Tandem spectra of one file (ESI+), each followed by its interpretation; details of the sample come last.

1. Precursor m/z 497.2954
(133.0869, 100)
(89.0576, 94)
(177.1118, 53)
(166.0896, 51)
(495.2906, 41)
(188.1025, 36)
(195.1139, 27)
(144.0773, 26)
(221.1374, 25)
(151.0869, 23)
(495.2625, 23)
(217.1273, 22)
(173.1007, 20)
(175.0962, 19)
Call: Tentative composition C23H45O11+. This scan alone may not settle the call. Some main peaks are unassigned, so the spectrum may be mixed. RT = 210 s

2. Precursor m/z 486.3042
(133.0854, 100)
(89.0594, 73) [C4H9O2+]
(177.1119, 58)
(221.1370, 20)
(155.0972, 15)
(199.1241, 12)
(483.2544, 12)
(87.0439, 10) [C4H7O2+]
(146.0937, 9)
(80.0540, 9)
(147.0993, 8)
(103.0786, 8)
(134.0845, 8)
(124.0812, 7)
Call: Tentative composition C25H44NO8+. This scan alone may not settle the call. RT = 211 s

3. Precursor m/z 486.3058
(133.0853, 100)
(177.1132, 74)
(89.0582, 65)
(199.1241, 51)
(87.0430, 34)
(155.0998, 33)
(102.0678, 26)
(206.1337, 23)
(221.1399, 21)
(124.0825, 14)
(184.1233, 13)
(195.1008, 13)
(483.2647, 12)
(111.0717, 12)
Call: Tentative composition C25H44NO8+. This scan alone may not settle the call. RT = 212 s
